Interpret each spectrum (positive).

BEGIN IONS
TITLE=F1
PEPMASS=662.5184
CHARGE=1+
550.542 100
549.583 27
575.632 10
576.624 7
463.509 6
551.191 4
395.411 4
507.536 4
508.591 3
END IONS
Reads as inorganic or metal-containing ion. Estimated probability 0.65. Elutes at 891 s.

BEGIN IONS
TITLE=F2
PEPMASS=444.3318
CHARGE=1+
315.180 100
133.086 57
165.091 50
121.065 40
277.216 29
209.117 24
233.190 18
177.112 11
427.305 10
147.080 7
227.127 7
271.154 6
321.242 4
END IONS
[M+NH4]+ of C24H42O6, probably CC(C)(C)CC(C)(C)c1ccc(OCCOCCOCCOCCOCCO)cc1. Class: Benzene and substituted derivatives. Estimated probability 0.71. Elutes at 905 s.
Peak assignments: 121.065: C8H9O+; 147.080: C10H11O+; 165.091: C10H13O2+; 209.117: C12H17O3+; 227.127: C12H19O4+; 233.190: C16H25O+ (*CCOc1ccc(C(C)(C)CC(C)(C)C)cc1); 271.154: C14H23O5+; 315.180: C16H27O6+ (*c1ccc(OCCOCCOCCOCCOCCO)cc1); 427.305: C24H43O6+ (loss of NH3)
Candidates for C24H42O6 [M+NH4]+, with the chance of each: CC(C)(C)CC(C)(C)c1ccc(OCCOCCOCCOCCOCCO)cc1, p=0.71; CCCCCC(C)(C)c1ccc(OCCOCCOCCOCCOCCO)cc1, p=0.04; other, p=0.25

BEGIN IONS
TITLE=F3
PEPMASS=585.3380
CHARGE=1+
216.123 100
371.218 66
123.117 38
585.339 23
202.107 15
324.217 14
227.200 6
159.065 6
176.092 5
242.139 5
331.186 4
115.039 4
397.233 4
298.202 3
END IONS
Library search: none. Formula candidates: C29H49N2O10+, score 0.08. Small ions: 123.117 C9H15+. Elutes at 893 s.

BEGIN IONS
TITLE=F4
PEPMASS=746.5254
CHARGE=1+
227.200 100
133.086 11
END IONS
[M+NH4]+ of C36H72O14; a weak lead is CCCCCCCCCCCC(=O)OCCOCCOCCOCCOCCOCCOCCOCCOCCOCCOCCOCCO or something close to it. Class: Fatty Acyls. Estimated probability 0.51. Elutes at 909 s.
Peak assignments: 133.086: C6H13O3+; 227.200: C14H27O2+
Candidates for C36H72O14 [M+NH4]+, with the chance of each: CCCCCCCCCCCC(=O)OCCOCCOCCOCCOCCOCCOCCOCCOCCOCCOCCOCCO, p=0.51; other, p=0.49

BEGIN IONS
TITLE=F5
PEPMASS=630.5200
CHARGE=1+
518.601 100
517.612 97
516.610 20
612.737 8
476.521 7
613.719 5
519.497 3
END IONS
Reads as inorganic or metal-containing ion. Estimated probability 0.65. Elutes at 903 s.

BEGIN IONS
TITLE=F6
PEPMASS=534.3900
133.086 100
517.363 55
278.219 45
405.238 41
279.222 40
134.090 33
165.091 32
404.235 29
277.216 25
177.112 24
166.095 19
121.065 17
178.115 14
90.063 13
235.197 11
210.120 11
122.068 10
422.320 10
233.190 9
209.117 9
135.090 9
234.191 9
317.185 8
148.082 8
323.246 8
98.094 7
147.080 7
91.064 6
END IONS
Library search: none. Formula candidates: C30H52N3O5+, score 0.47. Mass differences fit NH3 to 517.363. Elutes at 890 s.

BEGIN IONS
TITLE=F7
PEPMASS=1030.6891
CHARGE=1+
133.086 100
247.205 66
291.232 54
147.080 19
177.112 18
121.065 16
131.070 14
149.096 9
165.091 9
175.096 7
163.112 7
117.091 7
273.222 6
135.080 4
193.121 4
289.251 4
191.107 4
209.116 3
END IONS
[M+NH4]+ of C51H96O19; best candidate, uncertain: CCCCCCCCCc1ccc(OCCOCCOCCOCCOCCOCCOCCOCCOCCOCCOCCOCCOCCOCCOCCOCCOCCOCCO)cc1. Estimated probability 0.68. Elutes at 901 s.
Peak assignments: 117.091: C6H13O2+; 121.065: C8H9O+; 131.070: C6H11O3+; 133.086: C6H13O3+; 135.080: C9H11O+; 147.080: C10H11O+; 149.096: C10H13O+; 163.112: C11H15O+; 165.091: C10H13O2+; 175.096: C8H15O4+; 177.112: C8H17O4+; 193.121: C12H17O2+; 247.205: C17H27O+; 273.222: C19H29O+; 291.232: C19H31O2+
Candidates for C51H96O19 [M+NH4]+, with the chance of each: CCCCCCCCCc1ccc(OCCOCCOCCOCCOCCOCCOCCOCCOCCOCCOCCOCCOCCOCCOCCOCCOCCOCCO)cc1, p=0.68; other, p=0.32

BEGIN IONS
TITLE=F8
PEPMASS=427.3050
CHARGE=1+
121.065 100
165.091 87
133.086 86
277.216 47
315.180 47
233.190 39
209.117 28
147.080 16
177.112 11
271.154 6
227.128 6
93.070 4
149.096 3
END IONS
[M+H]+ of C24H42O6; best candidate, uncertain: CC(C)(C)CC(C)(C)c1ccc(OCCOCCOCCOCCOCCO)cc1. Class: Benzene and substituted derivatives. Estimated probability 0.69. Elutes at 908 s.
Peak assignments: 93.070: C7H9+; 121.065: C8H9O+; 147.080: C10H11O+; 165.091: C10H13O2+; 209.117: C12H17O3+; 227.128: C12H19O4+; 233.190: C16H25O+; 271.154: C14H23O5+; 277.216: C18H29O2+; 315.180: C16H27O6+
Candidates for C24H42O6 [M+H]+, with the chance of each: CC(C)(C)CC(C)(C)c1ccc(OCCOCCOCCOCCOCCO)cc1, p=0.69; CCCCCC(C)(C)c1ccc(OCCOCCOCCOCCOCCO)cc1, p=0.04; other, p=0.27

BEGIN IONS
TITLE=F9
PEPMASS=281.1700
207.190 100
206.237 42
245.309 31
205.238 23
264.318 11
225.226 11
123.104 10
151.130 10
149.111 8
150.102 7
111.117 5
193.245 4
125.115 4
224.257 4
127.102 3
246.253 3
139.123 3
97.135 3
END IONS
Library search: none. No confident formula. Small ions: 150.102 C8H12N3+, 111.117 C8H15+. Elutes at 898 s.

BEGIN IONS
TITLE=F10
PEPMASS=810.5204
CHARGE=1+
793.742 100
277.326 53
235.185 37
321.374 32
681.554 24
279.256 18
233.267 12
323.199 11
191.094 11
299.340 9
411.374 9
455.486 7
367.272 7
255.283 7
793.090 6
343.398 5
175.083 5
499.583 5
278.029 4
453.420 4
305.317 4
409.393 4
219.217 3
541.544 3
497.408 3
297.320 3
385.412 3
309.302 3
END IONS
Ion formula C40H76NO15+; adduct and structure open. This scan alone may not settle the call. Much of the strong signal is not assigned to this ion. Elutes at 895 s.

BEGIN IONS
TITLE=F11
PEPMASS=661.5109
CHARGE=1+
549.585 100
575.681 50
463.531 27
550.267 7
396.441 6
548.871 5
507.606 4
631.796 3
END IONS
Reads as inorganic or metal-containing ion. Estimated probability 0.65. Elutes at 897 s.

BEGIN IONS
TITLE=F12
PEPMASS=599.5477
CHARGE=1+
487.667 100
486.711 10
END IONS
Reads as inorganic or metal-containing ion. Estimated probability 0.65. Elutes at 900 s.

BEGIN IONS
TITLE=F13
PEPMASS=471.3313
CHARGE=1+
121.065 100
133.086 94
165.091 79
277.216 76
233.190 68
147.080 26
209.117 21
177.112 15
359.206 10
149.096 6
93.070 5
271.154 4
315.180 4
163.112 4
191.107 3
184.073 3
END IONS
[M+H]+ of C26H46O7; best candidate, uncertain: CC(C)(C)CC(C)(C)c1ccc(OCCOCCOCCOCCOCCOCCO)cc1. Class: Benzene and substituted derivatives. Estimated probability 0.67. Elutes at 895 s.
Peak assignments: 93.070: C7H9+; 121.065: C8H9O+; 147.080: C10H11O+; 149.096: C10H13O+; 165.091: C10H13O2+; 209.117: C12H17O3+; 233.190: C16H25O+; 271.154: C14H23O5+; 277.216: C18H29O2+; 359.206: C18H31O7+
Candidates for C26H46O7 [M+H]+, with the chance of each: CC(C)(C)CC(C)(C)c1ccc(OCCOCCOCCOCCOCCOCCO)cc1, p=0.67; other, p=0.33

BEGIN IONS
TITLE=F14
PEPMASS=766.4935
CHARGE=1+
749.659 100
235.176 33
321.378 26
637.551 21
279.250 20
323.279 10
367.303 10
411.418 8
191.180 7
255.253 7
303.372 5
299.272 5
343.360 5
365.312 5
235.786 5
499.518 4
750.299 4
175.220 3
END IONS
Ion formula C38H72NO14+; adduct and structure open. This scan alone may not settle the call. Much of the strong signal is not assigned to this ion. Elutes at 908 s.

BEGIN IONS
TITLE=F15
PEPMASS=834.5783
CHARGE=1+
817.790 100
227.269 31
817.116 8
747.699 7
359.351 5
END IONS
Ion formula probably C40H84NO16+. This scan alone may not settle the call. Much of the strong signal is not assigned to this ion. Elutes at 893 s.

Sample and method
Organism: Homo sapiens
Instrument: LTQ Orbitrap Velos
Time: 24 h
Treatment: icMERS-CoV infection
Material: primary human airway epithelial cells
Method: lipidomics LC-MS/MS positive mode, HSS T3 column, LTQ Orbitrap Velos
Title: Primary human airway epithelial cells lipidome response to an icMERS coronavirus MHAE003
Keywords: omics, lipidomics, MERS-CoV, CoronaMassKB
